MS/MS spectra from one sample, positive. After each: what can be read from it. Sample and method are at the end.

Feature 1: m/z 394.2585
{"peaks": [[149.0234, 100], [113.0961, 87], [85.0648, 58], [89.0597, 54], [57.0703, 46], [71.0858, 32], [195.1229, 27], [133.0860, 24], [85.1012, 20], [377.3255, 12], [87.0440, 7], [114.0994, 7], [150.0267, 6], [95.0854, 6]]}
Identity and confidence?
Ion C22H36NO5+, likely [M+NH4]+ of C22H32O5; structure open. Estimated probability 0.82. Elutes at 364 s.
Annotated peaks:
- 195.1229 C8H19O5+
- 149.0234 C8H5O3+
- 113.0961 C7H13O+
- 95.0854 C7H11+
- 87.0440 C4H7O2+
- 85.1012 C6H13+
- 85.0648 C5H9O+
- 71.0858 C5H11+
- 57.0703 C4H9+

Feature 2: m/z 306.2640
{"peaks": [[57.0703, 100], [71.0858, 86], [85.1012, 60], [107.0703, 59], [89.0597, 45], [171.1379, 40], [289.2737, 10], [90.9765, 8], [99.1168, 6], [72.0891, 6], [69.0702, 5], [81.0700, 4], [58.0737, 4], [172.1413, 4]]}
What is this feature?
Ion C16H36NO4+, likely [M+NH4]+ of C16H32O4; structure open. Estimated probability 0.85. Elutes at 365 s.
Annotated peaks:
- 107.0703 C4H11O3+
- 99.1168 C7H15+
- 85.1012 C6H13+
- 81.0700 C6H9+
- 71.0858 C5H11+
- 69.0702 C5H9+
- 57.0703 C4H9+

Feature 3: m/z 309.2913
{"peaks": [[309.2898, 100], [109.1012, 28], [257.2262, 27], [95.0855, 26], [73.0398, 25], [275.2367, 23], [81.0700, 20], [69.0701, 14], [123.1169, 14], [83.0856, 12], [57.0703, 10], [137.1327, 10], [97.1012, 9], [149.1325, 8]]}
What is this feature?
[M+H]+ of C19H36N2O; a weak lead is [(9Z,12Z)-octadeca-9,12-dienyl]urea, CCCCCC=CCC=CCCCCCCCCNC(N)=O or something close to it. Estimated probability 0.54. Elutes at 365 s.
Annotated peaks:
- 309.2898 C19H37N2O+ precursor
- 149.1325 C11H17+
- 137.1327 C10H17+
- 109.1012 C8H13+
- 97.1012 C7H13+
- 95.0855 C7H11+
- 83.0856 C6H11+
- 81.0700 C6H9+
- 73.0398 C2H5N2O+
- 69.0701 C5H9+
- 57.0703 C4H9+
Structure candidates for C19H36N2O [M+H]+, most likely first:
- [(9Z,12Z)-octadeca-9,12-dienyl]urea, CCCCCC=CCC=CCCCCCCCCNC(N)=O: 0.54
- something else: 0.46

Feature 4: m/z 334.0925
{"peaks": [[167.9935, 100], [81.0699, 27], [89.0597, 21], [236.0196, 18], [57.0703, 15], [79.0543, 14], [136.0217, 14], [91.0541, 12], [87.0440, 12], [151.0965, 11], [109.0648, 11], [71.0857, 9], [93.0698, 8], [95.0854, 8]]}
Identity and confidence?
Low-mass fragments fit 151.0965 C6H15O4+, 109.0648 C7H9O+, 95.0854 C7H11+, 93.0698 C7H9+, 91.0541 C7H7+, 89.0597 C4H9O2+, 87.0440 C4H7O2+, 81.0699 C6H9+, 79.0543 C6H7+, 71.0857 C5H11+, 57.0703 C4H9+. Possible markers: 89.0597 (polyethylene glycol unit). Tentative formulas, best first: C17H20NO2S2+, score 0.17. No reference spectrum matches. Elutes at 368 s.

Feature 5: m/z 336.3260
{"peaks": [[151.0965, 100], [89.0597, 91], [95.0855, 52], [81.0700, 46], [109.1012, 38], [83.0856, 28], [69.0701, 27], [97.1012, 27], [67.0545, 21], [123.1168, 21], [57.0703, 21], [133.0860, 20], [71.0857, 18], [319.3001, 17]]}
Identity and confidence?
Precursor loses NH3 to 319.3001. Low-mass fragments fit 133.0860 C6H13O3+, 109.1012 C8H13+, 97.1012 C7H13+, 95.0855 C7H11+, 89.0597 C4H9O2+, 83.0856 C6H11+, 81.0700 C6H9+, 71.0857 C5H11+, 69.0701 C5H9+, 67.0545 C5H7+, 57.0703 C4H9+. Possible markers: 133.0860 (polyethylene glycol unit), 89.0597 (polyethylene glycol unit). No confident formula. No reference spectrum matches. Elutes at 371 s.

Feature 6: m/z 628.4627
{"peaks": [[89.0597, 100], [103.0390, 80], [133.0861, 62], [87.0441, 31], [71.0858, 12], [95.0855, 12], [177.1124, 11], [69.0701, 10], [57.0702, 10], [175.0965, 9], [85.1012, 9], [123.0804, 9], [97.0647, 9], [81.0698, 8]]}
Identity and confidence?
[M+NH4]+ of C31H62O11; a weak lead is CCCCCCCCCCCCCOCCOCCOCCOCCOCCOCCOCCOCCOCC(=O)O or something close to it. Estimated probability 0.55. Elutes at 372 s.
Annotated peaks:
- 177.1124 C8H17O4+
- 175.0965 C8H15O4+
- 133.0861 C6H13O3+
- 123.0804 C8H11O+
- 103.0390 C4H7O3+
- 97.0647 C6H9O+
- 95.0855 C7H11+
- 89.0597 C4H9O2+
- 87.0441 C4H7O2+
- 85.1012 C6H13+
- 81.0698 C6H9+
- 71.0858 C5H11+
- 69.0701 C5H9+
- 57.0702 C4H9+
Structure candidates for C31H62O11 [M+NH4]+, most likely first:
- CCCCCCCCCCCCCOCCOCCOCCOCCOCCOCCOCCOCCOCC(=O)O: 0.55
- something else: 0.45

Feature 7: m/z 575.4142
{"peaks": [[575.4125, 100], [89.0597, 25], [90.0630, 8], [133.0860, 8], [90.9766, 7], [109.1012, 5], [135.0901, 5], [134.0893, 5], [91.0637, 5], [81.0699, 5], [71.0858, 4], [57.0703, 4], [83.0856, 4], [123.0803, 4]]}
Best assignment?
Low-mass fragments fit 133.0860 C6H13O3+, 123.0803 C8H11O+, 109.1012 C8H13+, 89.0597 C4H9O2+, 83.0856 C6H11+, 81.0699 C6H9+, 71.0858 C5H11+, 57.0703 C4H9+. Possible markers: 133.0860 (polyethylene glycol unit), 89.0597 (polyethylene glycol unit). No confident formula. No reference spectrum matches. Elutes at 372 s.

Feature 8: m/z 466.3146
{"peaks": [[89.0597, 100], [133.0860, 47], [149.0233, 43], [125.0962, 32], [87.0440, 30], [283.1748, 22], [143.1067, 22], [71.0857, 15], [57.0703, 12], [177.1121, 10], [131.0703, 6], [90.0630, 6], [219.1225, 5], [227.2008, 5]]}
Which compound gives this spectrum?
Ion C26H44NO6+, likely [M+NH4]+ of C26H40O6; structure open. Estimated probability 0.79. Elutes at 373 s.
Annotated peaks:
- 227.2008 C14H27O2+
- 219.1225 C10H19O5+
- 149.0233 C8H5O3+
- 143.1067 C8H15O2+
- 131.0703 C6H11O3+
- 125.0962 C8H13O+
- 87.0440 C4H7O2+
- 71.0857 C5H11+
- 57.0703 C4H9+

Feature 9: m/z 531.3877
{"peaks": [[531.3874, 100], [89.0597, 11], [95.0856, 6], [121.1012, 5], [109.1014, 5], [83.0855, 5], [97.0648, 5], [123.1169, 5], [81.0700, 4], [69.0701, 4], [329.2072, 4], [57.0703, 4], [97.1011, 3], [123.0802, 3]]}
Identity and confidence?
Ion C27H56NaO8+, likely [M+Na]+ of C27H56O8; structure open. This ion alone may not settle the call. Estimated probability 0.77. Elutes at 374 s.
Annotated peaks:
- 531.3874 C27H56NaO8+ precursor
- 123.0802 C8H11O+
- 109.1014 C8H13+
- 97.1011 C7H13+
- 97.0648 C6H9O+
- 95.0856 C7H11+
- 83.0855 C6H11+
- 81.0700 C6H9+
- 69.0701 C5H9+
- 57.0703 C4H9+

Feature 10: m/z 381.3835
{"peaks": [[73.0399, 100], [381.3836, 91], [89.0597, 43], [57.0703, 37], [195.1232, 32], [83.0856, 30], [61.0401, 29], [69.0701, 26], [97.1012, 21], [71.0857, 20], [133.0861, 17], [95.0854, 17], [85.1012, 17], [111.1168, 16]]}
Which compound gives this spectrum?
Low-mass fragments fit 133.0861 C6H13O3+, 111.1168 C8H15+, 97.1012 C7H13+, 95.0854 C7H11+, 89.0597 C4H9O2+, 85.1012 C6H13+, 83.0856 C6H11+, 73.0399 C2H5N2O+, 71.0857 C5H11+, 69.0701 C5H9+, 57.0703 C4H9+. Possible markers: 133.0861 (polyethylene glycol unit), 89.0597 (polyethylene glycol unit). No confident formula. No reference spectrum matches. Elutes at 374 s.

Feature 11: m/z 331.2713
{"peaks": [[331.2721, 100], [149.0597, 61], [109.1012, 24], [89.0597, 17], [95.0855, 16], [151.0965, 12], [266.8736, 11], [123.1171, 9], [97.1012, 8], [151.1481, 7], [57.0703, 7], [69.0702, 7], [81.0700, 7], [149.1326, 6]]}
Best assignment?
Low-mass fragments fit 151.1481 C11H19+, 149.1326 C11H17+, 109.1012 C8H13+, 97.1012 C7H13+, 95.0855 C7H11+, 89.0597 C4H9O2+, 81.0700 C6H9+, 69.0702 C5H9+, 57.0703 C4H9+. Possible markers: 89.0597 (polyethylene glycol unit). No confident formula. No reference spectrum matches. Elutes at 374 s.

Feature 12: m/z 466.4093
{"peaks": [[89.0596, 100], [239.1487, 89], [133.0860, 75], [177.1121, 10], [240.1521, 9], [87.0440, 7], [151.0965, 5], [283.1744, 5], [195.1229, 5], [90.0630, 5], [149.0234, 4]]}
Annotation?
Ion C25H56NO6+, likely [M+NH4]+ of C25H52O6; structure open. Estimated probability 0.88. Elutes at 376 s.
Annotated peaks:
- 239.1487 C10H23O6+
- 195.1229 C8H19O5+
- 151.0965 C6H15O4+
- 87.0440 C4H7O2+
Structure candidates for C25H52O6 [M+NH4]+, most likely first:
- CCCCCCCCCCCCCCCOCCOCCOCCOCCOCCO: 0.29
- CCCCCCCCCCCCCC(C)OCCOCCOCCOCCOCCO (in silico): 0.06
- something else: 0.65

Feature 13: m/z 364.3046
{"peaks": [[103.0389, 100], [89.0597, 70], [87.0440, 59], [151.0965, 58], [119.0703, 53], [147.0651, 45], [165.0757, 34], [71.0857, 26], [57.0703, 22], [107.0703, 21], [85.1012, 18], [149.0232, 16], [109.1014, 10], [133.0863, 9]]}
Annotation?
Ion formula probably C19H42NO5+. The call may need more than this one scan. Estimated probability 0.59. Elutes at 376 s.
Annotated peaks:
- 165.0757 C6H13O5+
- 151.0965 C6H15O4+
- 147.0651 C6H11O4+
- 119.0703 C5H11O3+
- 109.1014 C8H13+
- 107.0703 C4H11O3+
- 103.0389 C4H7O3+
- 87.0440 C4H7O2+
- 85.1012 C6H13+
- 71.0857 C5H11+
- 57.0703 C4H9+
Structure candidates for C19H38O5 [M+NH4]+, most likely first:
- 2-[2-(2-dodecoxyethoxy)ethoxy]ethyl formate, CCCCCCCCCCCCOCCOCCOCCOC=O: 0.38
- something else: 0.62

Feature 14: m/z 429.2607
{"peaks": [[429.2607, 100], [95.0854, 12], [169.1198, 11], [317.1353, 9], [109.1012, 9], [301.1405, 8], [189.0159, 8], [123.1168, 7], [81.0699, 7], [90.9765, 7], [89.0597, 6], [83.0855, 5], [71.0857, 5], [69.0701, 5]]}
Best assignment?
Ion C21H42KO6+, likely [M+K]+ of C21H42O6; structure open. This ion alone may not settle the call. Estimated probability 0.80. Elutes at 379 s.
Annotated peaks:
- 429.2607 C21H42KO6+ precursor
- 317.1353 C13H26KO6+
- 301.1405 C13H26KO5+
- 189.0159 C5H10KO5+
- 109.1012 C8H13+
- 95.0854 C7H11+
- 83.0855 C6H11+
- 81.0699 C6H9+
- 71.0857 C5H11+
- 69.0701 C5H9+

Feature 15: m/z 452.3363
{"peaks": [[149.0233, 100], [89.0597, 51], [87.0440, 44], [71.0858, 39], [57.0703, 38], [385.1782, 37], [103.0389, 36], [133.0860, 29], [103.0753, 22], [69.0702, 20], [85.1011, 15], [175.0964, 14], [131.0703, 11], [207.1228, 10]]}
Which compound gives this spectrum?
Low-mass fragments fit 133.0860 C6H13O3+, 131.0703 C6H11O3+, 103.0753 C5H11O2+, 103.0389 C4H7O3+, 89.0597 C4H9O2+, 87.0440 C4H7O2+, 85.1011 C6H13+, 71.0858 C5H11+, 69.0702 C5H9+, 57.0703 C4H9+. Possible markers: 133.0860 (polyethylene glycol unit), 89.0597 (polyethylene glycol unit). No confident formula. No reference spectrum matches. Elutes at 380 s.

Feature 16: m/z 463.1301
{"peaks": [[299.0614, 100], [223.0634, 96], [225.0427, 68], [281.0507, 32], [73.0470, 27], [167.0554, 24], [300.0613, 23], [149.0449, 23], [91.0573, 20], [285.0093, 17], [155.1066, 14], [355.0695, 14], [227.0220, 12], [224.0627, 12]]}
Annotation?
Low-mass fragments fit 155.1066 C9H15O2+, 149.0449 C5H9O5+. No confident formula. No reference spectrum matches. Elutes at 380 s.

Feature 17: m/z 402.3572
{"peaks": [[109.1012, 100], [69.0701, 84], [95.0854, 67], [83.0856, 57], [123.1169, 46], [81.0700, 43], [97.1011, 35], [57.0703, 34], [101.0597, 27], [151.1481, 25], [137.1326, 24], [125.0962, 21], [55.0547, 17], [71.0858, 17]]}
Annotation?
Ion C23H48NO4+, likely [M+NH4]+ of C23H44O4; structure open. Estimated probability 0.85. Elutes at 381 s.
Annotated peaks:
- 151.1481 C11H19+
- 137.1326 C10H17+
- 125.0962 C8H13O+
- 109.1012 C8H13+
- 101.0597 C5H9O2+
- 97.1011 C7H13+
- 95.0854 C7H11+
- 83.0856 C6H11+
- 81.0700 C6H9+
- 71.0858 C5H11+
- 69.0701 C5H9+
- 57.0703 C4H9+
- 55.0547 C4H7+

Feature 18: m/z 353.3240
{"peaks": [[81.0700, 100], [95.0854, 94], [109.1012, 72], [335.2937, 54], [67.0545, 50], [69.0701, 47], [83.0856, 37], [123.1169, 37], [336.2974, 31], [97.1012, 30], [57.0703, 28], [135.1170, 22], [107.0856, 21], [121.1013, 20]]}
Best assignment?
Precursor loses NH3 to 336.2974. Low-mass fragments fit 135.1170 C10H15+, 109.1012 C8H13+, 107.0856 C8H11+, 97.1012 C7H13+, 95.0854 C7H11+, 83.0856 C6H11+, 81.0700 C6H9+, 69.0701 C5H9+, 67.0545 C5H7+, 57.0703 C4H9+. No confident formula. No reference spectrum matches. Elutes at 382 s.

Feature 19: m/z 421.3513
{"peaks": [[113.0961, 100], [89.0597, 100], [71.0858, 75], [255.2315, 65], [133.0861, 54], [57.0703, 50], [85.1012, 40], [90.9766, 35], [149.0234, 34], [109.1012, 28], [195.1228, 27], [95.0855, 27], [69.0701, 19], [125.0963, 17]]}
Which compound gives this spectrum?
Ion C23H49O6+, likely [M+H]+ of C23H48O6; structure open. This scan alone may not settle the call. Estimated probability 0.73. Elutes at 382 s.
Annotated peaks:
- 195.1228 C8H19O5+
- 125.0963 C8H13O+
- 113.0961 C7H13O+
- 109.1012 C8H13+
- 95.0855 C7H11+
- 85.1012 C6H13+
- 71.0858 C5H11+
- 69.0701 C5H9+
- 57.0703 C4H9+
Structure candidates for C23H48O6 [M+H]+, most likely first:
- 2-[2-[2-[2-(2-tridecoxyethoxy)ethoxy]ethoxy]ethoxy]ethanol, CCCCCCCCCCCCCOCCOCCOCCOCCOCCO: 0.22
- something else: 0.78

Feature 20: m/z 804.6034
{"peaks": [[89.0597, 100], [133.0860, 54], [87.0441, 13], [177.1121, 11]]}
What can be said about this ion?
Ion formula probably C40H86NO14+. Estimated probability 0.50. Elutes at 382 s.
Annotated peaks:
- 177.1121 C8H17O4+
- 133.0860 C6H13O3+
- 89.0597 C4H9O2+
- 87.0441 C4H7O2+
Structure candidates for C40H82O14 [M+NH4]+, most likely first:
- CCCCCCCCCCCCCCOCCOCCOCCOCCOCCOCCOCCOCCOCCOCCOCCOCCOCCO: 0.42
- something else: 0.58

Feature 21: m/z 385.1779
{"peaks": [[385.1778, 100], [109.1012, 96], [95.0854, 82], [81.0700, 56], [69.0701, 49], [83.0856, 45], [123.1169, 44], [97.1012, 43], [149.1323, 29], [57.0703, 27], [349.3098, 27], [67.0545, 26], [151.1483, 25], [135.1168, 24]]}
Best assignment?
Ion formula probably C21H30KO4+. Estimated probability 0.74. Elutes at 383 s.
Annotated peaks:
- 385.1778 C21H30KO4+ precursor
- 151.1483 C11H19+
- 149.1323 C11H17+
- 135.1168 C10H15+
- 109.1012 C8H13+
- 97.1012 C7H13+
- 95.0854 C7H11+
- 83.0856 C6H11+
- 81.0700 C6H9+
- 69.0701 C5H9+
- 67.0545 C5H7+
- 57.0703 C4H9+

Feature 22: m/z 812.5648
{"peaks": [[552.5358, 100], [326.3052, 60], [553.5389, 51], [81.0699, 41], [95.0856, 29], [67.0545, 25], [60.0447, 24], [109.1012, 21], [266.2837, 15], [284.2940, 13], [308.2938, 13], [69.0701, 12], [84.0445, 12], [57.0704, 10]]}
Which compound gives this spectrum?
Low-mass fragments fit 109.1012 C8H13+, 95.0856 C7H11+, 84.0445 C4H6NO+, 81.0699 C6H9+, 69.0701 C5H9+, 67.0545 C5H7+, 60.0447 C2H6NO+, 57.0704 C4H9+. No confident formula. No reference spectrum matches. Elutes at 387 s.

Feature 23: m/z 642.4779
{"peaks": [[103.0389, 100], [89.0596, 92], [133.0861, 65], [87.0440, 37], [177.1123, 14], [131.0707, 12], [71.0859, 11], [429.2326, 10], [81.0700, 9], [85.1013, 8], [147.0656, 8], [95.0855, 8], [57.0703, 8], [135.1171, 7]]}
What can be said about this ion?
[M+NH4]+ of C32H64O11; a weak lead is CCCCCCCCCCCCCCOCCOCCOCCOCCOCCOCCOCCOCCOCC(=O)O or something close to it. Estimated probability 0.57. Elutes at 388 s.
Annotated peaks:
- 429.2326 C18H37O11+
- 177.1123 C8H17O4+
- 147.0656 C6H11O4+
- 135.1171 C10H15+
- 133.0861 C6H13O3+
- 131.0707 C6H11O3+
- 103.0389 C4H7O3+
- 95.0855 C7H11+
- 89.0596 C4H9O2+
- 87.0440 C4H7O2+
- 85.1013 C6H13+
- 81.0700 C6H9+
- 71.0859 C5H11+
- 57.0703 C4H9+
Structure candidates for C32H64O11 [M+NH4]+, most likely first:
- CCCCCCCCCCCCCCOCCOCCOCCOCCOCCOCCOCCOCCOCC(=O)O: 0.57
- something else: 0.43

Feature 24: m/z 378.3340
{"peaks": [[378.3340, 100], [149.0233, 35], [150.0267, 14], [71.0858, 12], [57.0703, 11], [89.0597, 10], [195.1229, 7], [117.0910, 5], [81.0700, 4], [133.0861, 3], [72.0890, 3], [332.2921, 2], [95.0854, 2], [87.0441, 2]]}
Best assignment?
Ion C22H45NNaO2+, likely [M+Na]+ of C22H45NO2; structure open. This ion alone may not settle the call. Estimated probability 0.87. Elutes at 388 s.
Annotated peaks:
- 378.3340 C22H45NNaO2+ precursor
- 332.2921 C20H39NNaO+
- 117.0910 C6H13O2+
- 95.0854 C7H11+
- 87.0441 C4H7O2+
- 81.0700 C6H9+
- 71.0858 C5H11+
- 57.0703 C4H9+

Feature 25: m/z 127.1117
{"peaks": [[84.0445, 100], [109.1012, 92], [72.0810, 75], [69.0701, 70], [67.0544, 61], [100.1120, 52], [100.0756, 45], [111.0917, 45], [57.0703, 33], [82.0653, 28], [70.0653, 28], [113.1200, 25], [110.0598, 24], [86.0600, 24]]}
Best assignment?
Precursor loses H2O to 109.1012. Low-mass fragments fit 111.0917 C6H11N2+, 109.1012 C8H13+, 82.0653 C5H8N+, 72.0810 C4H10N+, 70.0653 C4H8N+, 69.0701 C5H9+, 67.0544 C5H7+, 57.0703 C4H9+. Possible markers: 70.0653 (proline immonium). No confident formula. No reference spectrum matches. Elutes at 390 s.

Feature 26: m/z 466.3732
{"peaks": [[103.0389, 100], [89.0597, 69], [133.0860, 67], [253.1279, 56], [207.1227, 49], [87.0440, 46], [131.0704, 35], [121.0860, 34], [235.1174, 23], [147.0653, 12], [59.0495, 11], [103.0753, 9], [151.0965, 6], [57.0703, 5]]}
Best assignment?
Ion C24H52NO7+, likely [M+NH4]+ of C24H48O7; structure open. Estimated probability 0.82. Elutes at 390 s.
Annotated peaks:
- 253.1279 C10H21O7+
- 235.1174 C10H19O6+
- 207.1227 C9H19O5+
- 151.0965 C6H15O4+
- 147.0653 C6H11O4+
- 131.0704 C6H11O3+
- 103.0753 C5H11O2+
- 103.0389 C4H7O3+
- 87.0440 C4H7O2+
- 59.0495 C3H7O+
- 57.0703 C4H9+

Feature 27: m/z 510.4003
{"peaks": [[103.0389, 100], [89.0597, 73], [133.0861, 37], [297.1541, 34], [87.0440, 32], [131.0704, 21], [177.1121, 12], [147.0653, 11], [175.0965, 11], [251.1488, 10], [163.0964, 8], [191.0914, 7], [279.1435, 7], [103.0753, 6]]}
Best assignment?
Tentative formulas, best first: C26H56NO8+, score 0.51. If right, neutral C26H52O8, [M+NH4]+. Under C26H56NO8+: assigned ions: 297.1541 C12H25O8+, 279.1435 C12H23O7+, 251.1488 C11H23O6+, 191.0914 C8H15O5+, 177.1121 C8H17O4+, 175.0965 C8H15O4+, 163.0964 C7H15O4+, 147.0653 C6H11O4+, 133.0861 C6H13O3+, 131.0704 C6H11O3+, 103.0753 C5H11O2+, 103.0389 C4H7O3+, 89.0597 C4H9O2+, 87.0440 C4H7O2+. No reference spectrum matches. Elutes at 391 s.

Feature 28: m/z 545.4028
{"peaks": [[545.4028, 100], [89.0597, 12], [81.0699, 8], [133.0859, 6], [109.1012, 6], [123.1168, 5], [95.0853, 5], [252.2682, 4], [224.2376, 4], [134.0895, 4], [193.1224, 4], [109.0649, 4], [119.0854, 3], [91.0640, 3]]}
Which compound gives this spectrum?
[M+Na]+ of C28H58O8; a weak lead is CCCCCCCCCCCCCCOCCOCCOCCOCCOCCOCCOCCO or something close to it. Class: Organooxygen compounds. This ion alone may not settle the call. Estimated probability 0.56. Elutes at 392 s.
Annotated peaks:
- 545.4028 C28H58NaO8+ precursor
- 193.1224 C12H17O2+
- 119.0854 C9H11+
- 109.1012 C8H13+
- 109.0649 C7H9O+
- 95.0853 C7H11+
- 81.0699 C6H9+

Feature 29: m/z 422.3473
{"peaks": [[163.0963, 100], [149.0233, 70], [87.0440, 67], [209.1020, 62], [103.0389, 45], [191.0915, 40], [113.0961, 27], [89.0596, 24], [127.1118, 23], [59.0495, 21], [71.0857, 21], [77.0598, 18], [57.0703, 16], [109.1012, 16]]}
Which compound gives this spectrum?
Ion C22H48NO6+, likely [M+NH4]+ of C22H44O6; structure open. Estimated probability 0.88. Elutes at 393 s.
Annotated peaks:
- 209.1020 C8H17O6+
- 191.0915 C8H15O5+
- 163.0963 C7H15O4+
- 127.1118 C8H15O+
- 113.0961 C7H13O+
- 109.1012 C8H13+
- 103.0389 C4H7O3+
- 87.0440 C4H7O2+
- 77.0598 C3H9O2+
- 71.0857 C5H11+
- 59.0495 C3H7O+
- 57.0703 C4H9+

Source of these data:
Mass spectrometer: Q Exactive
Run type: blank
Data set: Mice GI lumen contents
